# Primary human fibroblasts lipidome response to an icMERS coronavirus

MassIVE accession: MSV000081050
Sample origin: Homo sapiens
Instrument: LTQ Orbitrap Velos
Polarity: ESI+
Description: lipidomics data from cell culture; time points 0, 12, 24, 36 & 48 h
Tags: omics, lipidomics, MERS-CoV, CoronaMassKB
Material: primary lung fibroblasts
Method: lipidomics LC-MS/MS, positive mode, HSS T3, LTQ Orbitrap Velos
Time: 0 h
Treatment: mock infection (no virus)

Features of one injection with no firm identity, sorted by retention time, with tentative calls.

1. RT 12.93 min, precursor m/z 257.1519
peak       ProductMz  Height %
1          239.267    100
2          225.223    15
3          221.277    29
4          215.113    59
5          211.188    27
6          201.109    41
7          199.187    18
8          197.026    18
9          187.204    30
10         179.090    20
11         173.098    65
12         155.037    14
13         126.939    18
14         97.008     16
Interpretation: Ion formula C15H22NaO2+; adduct and structure open. This ion alone may not settle the call. Some main peaks are unassigned, so the spectrum may be mixed.

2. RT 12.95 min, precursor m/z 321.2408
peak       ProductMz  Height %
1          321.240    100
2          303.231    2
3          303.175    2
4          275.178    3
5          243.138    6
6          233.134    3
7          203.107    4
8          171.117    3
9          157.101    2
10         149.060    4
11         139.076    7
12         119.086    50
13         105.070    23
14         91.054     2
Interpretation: Tentative composition C18H34NaO3+.
Peaks:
m/z 91.054 C7H7+
m/z 105.070 C8H9+
m/z 119.086 C9H11+
m/z 139.076 C8H11O2+ (loss of C10H23NaO)
m/z 303.231 C18H32NaO2+ (loss of H2O)
m/z 321.240 C18H34NaO3+ (precursor)

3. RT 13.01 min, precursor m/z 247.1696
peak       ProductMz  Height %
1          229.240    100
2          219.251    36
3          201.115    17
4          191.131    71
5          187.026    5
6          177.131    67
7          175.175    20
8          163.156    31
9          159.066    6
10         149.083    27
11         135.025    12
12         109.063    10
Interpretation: Ion formula C16H23O2+; adduct and structure open. A better scan would help confirm this. Some main peaks are unassigned, so the spectrum may be mixed.

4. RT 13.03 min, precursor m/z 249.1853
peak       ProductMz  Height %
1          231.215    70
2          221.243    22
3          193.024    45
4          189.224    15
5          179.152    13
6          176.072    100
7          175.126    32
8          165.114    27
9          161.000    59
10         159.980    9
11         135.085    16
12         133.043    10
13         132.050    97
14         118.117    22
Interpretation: Ion formula C16H25O2+; adduct and structure open. A better scan would help confirm this. Some main peaks are unassigned, so the spectrum may be mixed.

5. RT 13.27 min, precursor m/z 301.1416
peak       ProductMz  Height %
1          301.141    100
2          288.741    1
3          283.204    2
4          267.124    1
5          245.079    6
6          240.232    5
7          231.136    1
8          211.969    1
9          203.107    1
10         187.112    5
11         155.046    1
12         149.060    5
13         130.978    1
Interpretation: Tentative composition C16H22NaO4+.
Peaks:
m/z 149.060 C9H9O2+ (loss of C7H13NaO2)
m/z 155.046 C9H8NaO+ (loss of C7H14O3)
m/z 187.112 C13H15O+ (loss of C3H7NaO3)
m/z 203.107 C13H15O2+ (loss of C3H7NaO2)
m/z 231.136 C13H20NaO2+ (loss of C3H2O2)
m/z 245.079 C12H14NaO4+ (loss of C4H8)
m/z 301.141 C16H22NaO4+ (precursor)

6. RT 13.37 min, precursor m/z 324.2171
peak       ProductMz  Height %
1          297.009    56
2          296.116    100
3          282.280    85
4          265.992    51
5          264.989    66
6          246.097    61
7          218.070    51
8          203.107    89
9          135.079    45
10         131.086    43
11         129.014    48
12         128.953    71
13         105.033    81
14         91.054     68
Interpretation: Tentative composition C18H30NO4+. Some main peaks are unassigned, so the spectrum may be mixed.

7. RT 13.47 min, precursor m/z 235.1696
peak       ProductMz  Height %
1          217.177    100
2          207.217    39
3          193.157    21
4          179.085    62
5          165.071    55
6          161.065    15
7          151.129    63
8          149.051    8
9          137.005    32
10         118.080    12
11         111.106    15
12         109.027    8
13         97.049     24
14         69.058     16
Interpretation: Ion formula C15H23O2+; adduct and structure open. A better scan would help confirm this. Some main peaks are unassigned, so the spectrum may be mixed.

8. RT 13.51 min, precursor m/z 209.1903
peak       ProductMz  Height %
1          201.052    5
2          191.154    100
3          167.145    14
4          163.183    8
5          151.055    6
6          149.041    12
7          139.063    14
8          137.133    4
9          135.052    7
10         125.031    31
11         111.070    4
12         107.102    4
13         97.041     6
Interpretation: Ion formula C14H25O+; adduct and structure open. A better scan would help confirm this. Some main peaks are unassigned, so the spectrum may be mixed.

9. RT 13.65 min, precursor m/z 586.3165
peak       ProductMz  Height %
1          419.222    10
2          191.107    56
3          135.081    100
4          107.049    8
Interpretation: [M+NH4]+ of C36H40O6; best candidate, uncertain: CC(C)(c1ccc(O)cc1)c1ccc(OCC(O)COc2ccc(C(C)(C)c3ccc(OCC4CO4)cc3)cc2)cc1. Likely class: Benzene and substituted derivatives.
Peaks:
m/z 107.049 C7H7O+
m/z 135.081 C9H11O+
m/z 191.107 C12H15O2+
m/z 419.222 C27H31O4+ (loss of C9H13NO2)
Chance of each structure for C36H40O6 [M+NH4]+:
CC(C)(c1ccc(O)cc1)c1ccc(OCC(O)COc2ccc(C(C)(C)c3ccc(OCC4CO4)cc3)cc2)cc1, p=0.57
CC1(C)c2ccc(cc2)OCC(O)COc2ccc(cc2)C(C)(C)c2ccc(cc2)OCC(O)COc2ccc1cc2, p=0.12
not listed, p=0.31

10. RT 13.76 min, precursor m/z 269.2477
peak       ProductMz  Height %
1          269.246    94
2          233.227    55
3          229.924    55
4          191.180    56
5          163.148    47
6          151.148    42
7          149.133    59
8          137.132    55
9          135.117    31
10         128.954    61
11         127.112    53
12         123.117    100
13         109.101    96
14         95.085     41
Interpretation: C17H33O2+; most likely C17H32O2 as [M+H]+. No structure assigned.
Peaks:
m/z 95.085 C7H11+ (loss of C10H22O2)
m/z 109.101 C8H13+ (loss of C9H20O2)
m/z 123.117 C9H15+ (loss of C8H18O2)
m/z 127.112 C8H15O+ (loss of C9H18O)
m/z 135.117 C10H15+ (loss of C7H18O2)
m/z 137.132 C10H17+ (loss of C7H16O2)
m/z 151.148 C11H19+ (loss of C6H14O2)
m/z 191.180 C14H23+ (loss of C3H10O2)
m/z 233.227 C17H29+ (loss of 2 H2O)
m/z 269.246 C17H33O2+ (precursor)

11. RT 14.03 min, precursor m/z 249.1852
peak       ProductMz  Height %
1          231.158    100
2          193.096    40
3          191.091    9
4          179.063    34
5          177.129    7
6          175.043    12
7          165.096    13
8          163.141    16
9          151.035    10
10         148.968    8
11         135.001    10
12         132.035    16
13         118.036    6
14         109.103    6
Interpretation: Ion formula C16H25O2+; adduct and structure open. A better scan would help confirm this. Some main peaks are unassigned, so the spectrum may be mixed.

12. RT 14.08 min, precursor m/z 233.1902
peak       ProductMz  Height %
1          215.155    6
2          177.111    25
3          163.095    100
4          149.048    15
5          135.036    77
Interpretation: Ion formula C16H25O+; adduct and structure open. A better scan would help confirm this. Some main peaks are unassigned, so the spectrum may be mixed.

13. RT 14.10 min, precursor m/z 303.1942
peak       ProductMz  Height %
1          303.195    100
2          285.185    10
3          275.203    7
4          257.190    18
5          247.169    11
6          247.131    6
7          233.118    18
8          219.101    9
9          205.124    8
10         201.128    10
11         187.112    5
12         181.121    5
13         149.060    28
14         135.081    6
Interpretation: Tentative composition C19H27O3+.
Peaks:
m/z 135.081 C9H11O+ (loss of C10H16O2)
m/z 149.060 C9H9O2+ (loss of C10H18O)
m/z 181.121 C11H17O2+ (loss of C8H10O)
m/z 187.112 C13H15O+ (loss of C6H12O2)
m/z 201.128 C14H17O+ (loss of C5H10O2)
m/z 219.101 C13H15O3+ (loss of C6H12)
m/z 233.118 C14H17O3+ (loss of C5H10)
m/z 247.169 C16H23O2+ (loss of C3H4O)
m/z 257.190 C18H25O+ (loss of CH2O2)
m/z 285.185 C19H25O2+ (loss of H2O)
m/z 303.195 C19H27O3+ (precursor)

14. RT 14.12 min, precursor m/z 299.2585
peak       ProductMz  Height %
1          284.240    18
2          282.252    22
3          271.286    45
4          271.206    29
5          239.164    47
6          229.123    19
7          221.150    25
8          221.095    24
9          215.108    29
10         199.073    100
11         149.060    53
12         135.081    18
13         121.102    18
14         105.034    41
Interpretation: Tentative composition C18H35O3+. A better scan would help confirm this.

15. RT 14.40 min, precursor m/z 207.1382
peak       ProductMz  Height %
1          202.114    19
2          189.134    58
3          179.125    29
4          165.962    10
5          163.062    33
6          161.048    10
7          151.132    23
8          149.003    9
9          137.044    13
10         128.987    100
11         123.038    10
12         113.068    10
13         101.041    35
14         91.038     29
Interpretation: Ion formula C13H19O2+; adduct and structure open. A better scan would help confirm this. Some main peaks are unassigned, so the spectrum may be mixed.
